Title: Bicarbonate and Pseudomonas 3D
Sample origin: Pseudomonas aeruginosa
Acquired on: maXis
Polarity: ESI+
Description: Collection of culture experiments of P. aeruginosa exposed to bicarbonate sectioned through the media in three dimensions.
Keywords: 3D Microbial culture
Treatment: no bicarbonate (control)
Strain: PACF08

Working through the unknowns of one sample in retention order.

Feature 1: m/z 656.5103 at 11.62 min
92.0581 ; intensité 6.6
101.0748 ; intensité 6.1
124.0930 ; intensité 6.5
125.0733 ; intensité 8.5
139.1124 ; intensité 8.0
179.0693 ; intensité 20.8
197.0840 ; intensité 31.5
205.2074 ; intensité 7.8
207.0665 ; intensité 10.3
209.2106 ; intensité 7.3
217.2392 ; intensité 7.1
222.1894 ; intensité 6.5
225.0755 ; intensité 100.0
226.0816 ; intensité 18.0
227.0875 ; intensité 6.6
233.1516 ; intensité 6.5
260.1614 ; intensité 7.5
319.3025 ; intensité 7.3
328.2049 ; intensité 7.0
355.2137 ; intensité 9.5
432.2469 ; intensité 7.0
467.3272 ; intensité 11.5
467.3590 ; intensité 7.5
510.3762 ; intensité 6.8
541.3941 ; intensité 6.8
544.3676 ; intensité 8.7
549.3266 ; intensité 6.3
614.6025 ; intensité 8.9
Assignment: Tentative composition C37H70NO8+. A better scan would help confirm this. Estimated probability 0.78.
Annotated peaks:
- 510.3762 C29H52NO6+ loss of C8H18O2
- 467.3590 C24H51O8+ loss of C13H19N
- 328.2049 C24H26N+
- 233.1516 C15H21O2+
- 225.0755 C11H13O5+
- 207.0665 C11H11O4+
- 197.0840 C13H11NO+•
- 179.0693 C10H11O3+
- 139.1124 C9H15O+

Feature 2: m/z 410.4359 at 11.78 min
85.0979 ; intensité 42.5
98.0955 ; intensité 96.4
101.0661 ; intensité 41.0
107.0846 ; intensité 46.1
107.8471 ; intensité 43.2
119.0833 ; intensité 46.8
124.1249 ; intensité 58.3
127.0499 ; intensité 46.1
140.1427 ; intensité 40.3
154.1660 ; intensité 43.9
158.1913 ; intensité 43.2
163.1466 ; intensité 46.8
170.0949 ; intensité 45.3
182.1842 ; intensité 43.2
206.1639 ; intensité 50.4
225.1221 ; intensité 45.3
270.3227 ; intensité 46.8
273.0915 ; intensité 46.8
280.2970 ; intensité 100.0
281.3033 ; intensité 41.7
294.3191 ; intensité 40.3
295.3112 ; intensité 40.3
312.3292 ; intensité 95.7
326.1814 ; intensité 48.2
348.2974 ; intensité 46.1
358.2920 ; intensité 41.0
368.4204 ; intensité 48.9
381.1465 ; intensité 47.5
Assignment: Tentative composition C27H56NO+.

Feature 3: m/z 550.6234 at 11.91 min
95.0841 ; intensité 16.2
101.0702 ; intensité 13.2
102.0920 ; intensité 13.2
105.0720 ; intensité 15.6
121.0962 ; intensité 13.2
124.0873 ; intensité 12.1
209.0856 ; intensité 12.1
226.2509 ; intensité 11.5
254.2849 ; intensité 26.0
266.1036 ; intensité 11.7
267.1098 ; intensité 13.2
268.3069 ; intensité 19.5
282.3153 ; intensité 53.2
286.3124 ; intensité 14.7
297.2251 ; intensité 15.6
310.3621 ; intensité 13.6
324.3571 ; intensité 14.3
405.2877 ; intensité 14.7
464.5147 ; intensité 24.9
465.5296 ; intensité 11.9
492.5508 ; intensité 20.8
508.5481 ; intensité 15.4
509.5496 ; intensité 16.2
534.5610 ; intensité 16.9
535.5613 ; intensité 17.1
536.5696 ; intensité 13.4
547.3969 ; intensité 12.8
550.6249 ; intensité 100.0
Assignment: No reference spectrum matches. Formula: undetermined. By mass alone: 121.0962 C4H13N2O2+, 102.0920 C5H12NO+, 101.0702 C4H9N2O+.

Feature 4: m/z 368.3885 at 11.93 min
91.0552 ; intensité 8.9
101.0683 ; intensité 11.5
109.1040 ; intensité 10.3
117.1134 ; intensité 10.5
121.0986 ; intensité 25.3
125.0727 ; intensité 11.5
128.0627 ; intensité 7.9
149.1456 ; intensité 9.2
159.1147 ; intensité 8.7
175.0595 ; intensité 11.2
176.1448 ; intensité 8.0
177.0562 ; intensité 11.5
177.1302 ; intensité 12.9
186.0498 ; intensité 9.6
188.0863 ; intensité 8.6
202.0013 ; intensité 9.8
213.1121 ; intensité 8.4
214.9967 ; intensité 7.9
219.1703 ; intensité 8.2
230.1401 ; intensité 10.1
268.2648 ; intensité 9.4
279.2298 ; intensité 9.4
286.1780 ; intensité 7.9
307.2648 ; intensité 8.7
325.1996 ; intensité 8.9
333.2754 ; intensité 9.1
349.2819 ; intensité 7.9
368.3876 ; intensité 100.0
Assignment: Tentative composition C24H50NO+.

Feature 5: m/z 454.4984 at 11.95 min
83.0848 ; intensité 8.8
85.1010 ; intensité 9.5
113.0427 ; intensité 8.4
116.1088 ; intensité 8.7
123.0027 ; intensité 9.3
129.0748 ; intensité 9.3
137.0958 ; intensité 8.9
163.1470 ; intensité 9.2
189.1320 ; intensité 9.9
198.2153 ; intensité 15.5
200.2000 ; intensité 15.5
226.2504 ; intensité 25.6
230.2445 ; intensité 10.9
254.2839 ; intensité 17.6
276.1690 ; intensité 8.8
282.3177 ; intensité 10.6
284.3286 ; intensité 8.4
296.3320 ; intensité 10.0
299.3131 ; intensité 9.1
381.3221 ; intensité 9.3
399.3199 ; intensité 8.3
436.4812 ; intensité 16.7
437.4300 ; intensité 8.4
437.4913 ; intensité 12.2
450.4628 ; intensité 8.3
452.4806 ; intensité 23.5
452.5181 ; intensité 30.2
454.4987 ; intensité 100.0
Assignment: Tentative composition C30H64NO+.

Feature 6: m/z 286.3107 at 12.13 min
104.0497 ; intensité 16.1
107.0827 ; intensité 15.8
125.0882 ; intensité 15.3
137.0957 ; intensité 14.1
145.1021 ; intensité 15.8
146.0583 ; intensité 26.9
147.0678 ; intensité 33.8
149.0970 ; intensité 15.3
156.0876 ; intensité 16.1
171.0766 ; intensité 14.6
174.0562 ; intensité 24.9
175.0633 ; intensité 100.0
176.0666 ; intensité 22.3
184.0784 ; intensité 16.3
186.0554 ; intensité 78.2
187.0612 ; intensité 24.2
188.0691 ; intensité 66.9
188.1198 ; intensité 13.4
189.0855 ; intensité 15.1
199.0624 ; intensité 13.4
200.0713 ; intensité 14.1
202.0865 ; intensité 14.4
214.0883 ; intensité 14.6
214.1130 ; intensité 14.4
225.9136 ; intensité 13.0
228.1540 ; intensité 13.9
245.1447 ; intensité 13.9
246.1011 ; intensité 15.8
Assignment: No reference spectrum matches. Formula: undetermined.

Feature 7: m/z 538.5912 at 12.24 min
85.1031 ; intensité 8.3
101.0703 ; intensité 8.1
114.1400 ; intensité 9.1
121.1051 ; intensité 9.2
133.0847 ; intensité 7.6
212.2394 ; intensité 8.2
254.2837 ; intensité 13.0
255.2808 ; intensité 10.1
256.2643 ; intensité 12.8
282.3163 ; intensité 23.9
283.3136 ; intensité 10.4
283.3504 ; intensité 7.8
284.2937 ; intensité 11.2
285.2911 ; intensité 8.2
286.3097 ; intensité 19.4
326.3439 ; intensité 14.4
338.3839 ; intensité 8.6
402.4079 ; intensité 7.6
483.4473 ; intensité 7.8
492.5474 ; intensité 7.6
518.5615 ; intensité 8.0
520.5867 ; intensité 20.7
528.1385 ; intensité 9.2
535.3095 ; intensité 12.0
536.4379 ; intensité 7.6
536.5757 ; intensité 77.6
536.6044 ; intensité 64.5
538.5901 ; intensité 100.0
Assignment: Tentative composition C36H76NO+.

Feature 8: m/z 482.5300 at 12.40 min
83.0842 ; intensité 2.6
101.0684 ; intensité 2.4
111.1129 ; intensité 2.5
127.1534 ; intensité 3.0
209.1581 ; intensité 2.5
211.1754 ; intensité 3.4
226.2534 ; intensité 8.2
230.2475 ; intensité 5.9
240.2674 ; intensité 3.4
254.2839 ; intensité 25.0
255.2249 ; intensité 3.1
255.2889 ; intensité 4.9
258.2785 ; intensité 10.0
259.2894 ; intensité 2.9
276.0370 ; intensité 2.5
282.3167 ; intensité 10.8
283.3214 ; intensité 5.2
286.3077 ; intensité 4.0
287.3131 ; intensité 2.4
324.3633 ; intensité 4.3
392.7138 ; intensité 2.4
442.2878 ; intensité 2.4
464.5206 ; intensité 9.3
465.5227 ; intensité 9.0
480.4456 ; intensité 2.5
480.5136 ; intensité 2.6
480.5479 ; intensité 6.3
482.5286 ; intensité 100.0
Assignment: Ion C32H68NO+, likely [M+H]+ of C32H67NO; structure open. A better scan would help confirm this. Estimated probability 0.80.
Chance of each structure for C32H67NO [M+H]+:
- N-hexadecylhexadecan-1-amine oxide, CCCCCCCCCCCCCCCC[NH+]([O-])CCCCCCCCCCCCCCCC (0.21)
- something else (0.79)
Annotated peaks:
- 482.5286 C32H68NO+ precursor
- 464.5206 C32H66N+ loss of H2O
- 324.3633 C22H46N+ loss of C10H22O
- 286.3077 C18H40NO+ loss of C14H28
- 282.3167 C19H40N+
- 258.2785 C16H36NO+
- 254.2839 C17H36N+
- 240.2674 C16H34N+
- 230.2475 C14H32NO+
- 226.2534 C15H32N+
- 83.0842 C6H11+

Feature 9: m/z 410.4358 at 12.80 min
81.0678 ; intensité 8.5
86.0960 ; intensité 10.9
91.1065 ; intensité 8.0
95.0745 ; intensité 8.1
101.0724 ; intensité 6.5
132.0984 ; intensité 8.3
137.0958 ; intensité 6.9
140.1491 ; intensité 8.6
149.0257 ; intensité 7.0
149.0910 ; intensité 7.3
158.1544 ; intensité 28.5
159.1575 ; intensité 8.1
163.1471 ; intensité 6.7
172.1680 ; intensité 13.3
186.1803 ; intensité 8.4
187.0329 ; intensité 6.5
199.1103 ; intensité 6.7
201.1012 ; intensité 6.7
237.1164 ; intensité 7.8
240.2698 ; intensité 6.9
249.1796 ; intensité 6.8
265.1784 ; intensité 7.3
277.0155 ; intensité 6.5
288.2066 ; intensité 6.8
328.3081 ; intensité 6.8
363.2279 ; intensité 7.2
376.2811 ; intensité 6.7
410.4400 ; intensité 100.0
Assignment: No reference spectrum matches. Formula candidates: C27H56NO+ (34% of fragment height). By mass alone: 158.1544 C9H20NO+, 149.0910 C5H13N2O3+, 86.0960 C5H12N+. Often a marker: 86.0960 (leucine or isoleucine immonium); isomers are possible.

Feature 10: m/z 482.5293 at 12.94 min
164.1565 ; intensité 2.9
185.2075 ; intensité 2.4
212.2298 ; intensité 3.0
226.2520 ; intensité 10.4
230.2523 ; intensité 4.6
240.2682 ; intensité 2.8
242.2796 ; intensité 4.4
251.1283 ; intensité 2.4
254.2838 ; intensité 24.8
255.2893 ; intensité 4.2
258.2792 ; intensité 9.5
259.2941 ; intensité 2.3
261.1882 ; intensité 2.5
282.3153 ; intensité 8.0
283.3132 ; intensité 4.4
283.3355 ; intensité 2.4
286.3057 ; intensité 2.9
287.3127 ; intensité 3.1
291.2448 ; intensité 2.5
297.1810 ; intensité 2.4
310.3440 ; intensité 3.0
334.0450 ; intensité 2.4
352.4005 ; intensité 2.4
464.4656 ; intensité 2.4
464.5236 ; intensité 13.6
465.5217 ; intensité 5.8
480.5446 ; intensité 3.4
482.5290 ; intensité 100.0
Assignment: Ion C32H68NO+, likely [M+H]+ of C32H67NO; structure open. Class: Organonitrogen compounds. A better scan would help confirm this. Estimated probability 0.82.
Chance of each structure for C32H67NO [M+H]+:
- N-hexadecylhexadecan-1-amine oxide, CCCCCCCCCCCCCCCC[NH+]([O-])CCCCCCCCCCCCCCCC (0.24)
- something else (0.76)
Annotated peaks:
- 482.5290 C32H68NO+ precursor
- 310.3440 C21H44N+ loss of C11H24O
- 283.3355 C20H43+ loss of C12H25NO
- 282.3153 C19H40N+
- 258.2792 C16H36NO+
- 254.2838 C17H36N+
- 240.2682 C16H34N+
- 226.2520 C15H32N+

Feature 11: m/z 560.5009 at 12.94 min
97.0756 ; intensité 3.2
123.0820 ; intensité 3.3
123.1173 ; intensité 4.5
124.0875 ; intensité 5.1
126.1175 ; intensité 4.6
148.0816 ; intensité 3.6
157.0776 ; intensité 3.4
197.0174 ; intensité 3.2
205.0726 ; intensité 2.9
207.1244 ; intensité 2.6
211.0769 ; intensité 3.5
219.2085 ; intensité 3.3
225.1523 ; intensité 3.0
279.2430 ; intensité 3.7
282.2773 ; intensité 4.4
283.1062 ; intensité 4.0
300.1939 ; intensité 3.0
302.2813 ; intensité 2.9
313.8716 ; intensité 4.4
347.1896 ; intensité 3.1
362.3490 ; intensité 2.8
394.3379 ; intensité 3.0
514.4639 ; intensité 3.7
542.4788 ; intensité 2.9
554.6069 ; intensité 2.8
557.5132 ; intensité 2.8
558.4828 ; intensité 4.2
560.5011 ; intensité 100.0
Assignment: Tentative composition C34H67NNaO3+. Another ion of the same compound would help confirm this.

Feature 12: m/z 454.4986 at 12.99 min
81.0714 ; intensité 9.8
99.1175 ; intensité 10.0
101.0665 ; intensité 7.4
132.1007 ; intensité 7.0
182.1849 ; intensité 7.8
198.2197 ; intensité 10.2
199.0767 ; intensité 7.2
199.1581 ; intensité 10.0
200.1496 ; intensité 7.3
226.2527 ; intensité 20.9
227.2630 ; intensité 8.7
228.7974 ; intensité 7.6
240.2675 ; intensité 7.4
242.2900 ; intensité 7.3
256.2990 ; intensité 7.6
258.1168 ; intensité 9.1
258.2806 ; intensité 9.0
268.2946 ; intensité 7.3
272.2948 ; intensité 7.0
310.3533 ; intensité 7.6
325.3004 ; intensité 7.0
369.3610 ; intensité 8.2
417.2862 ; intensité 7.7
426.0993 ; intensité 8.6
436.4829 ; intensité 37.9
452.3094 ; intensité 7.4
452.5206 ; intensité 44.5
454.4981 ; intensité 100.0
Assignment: Tentative composition C30H64NO+. A better scan would help confirm this.

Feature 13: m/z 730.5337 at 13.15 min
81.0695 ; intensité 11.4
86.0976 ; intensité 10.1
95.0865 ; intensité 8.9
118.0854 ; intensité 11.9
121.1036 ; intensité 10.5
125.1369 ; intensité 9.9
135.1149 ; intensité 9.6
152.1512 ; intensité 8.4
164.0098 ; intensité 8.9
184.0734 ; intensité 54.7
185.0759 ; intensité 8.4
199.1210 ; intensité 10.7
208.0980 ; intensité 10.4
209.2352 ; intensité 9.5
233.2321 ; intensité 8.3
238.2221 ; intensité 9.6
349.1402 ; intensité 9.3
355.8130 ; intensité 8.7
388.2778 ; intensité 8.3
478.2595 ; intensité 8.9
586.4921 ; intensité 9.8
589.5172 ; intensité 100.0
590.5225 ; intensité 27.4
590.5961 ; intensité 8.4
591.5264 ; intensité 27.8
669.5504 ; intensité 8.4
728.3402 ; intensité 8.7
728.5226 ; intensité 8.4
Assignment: Tentative composition C40H77NO8P+. Estimated probability 0.86.
Annotated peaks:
- 589.5172 C38H69O4+ loss of C2H8NO4P
- 586.4921 C34H69NO4P+ loss of C6H8O4
- 208.0980 C11H14NO3+
- 184.0734 C5H15NO4P+
- 164.0098 C4H7NO4P+
- 118.0854 C5H12NO2+
- 95.0865 C7H11+
- 81.0695 C6H9+

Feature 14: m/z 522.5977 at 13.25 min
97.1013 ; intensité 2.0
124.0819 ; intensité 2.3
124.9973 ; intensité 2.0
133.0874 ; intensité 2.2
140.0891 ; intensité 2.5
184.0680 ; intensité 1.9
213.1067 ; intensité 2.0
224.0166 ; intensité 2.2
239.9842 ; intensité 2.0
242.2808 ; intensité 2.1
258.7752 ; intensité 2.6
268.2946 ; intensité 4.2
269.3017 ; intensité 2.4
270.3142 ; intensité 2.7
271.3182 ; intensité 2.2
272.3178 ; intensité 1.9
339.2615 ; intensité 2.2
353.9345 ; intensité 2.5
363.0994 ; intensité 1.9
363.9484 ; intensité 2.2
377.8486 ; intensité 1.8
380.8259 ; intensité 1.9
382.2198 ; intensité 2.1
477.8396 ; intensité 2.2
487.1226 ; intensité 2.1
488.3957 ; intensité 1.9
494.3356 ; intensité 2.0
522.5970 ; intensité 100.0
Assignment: Tentative composition C36H76N+.
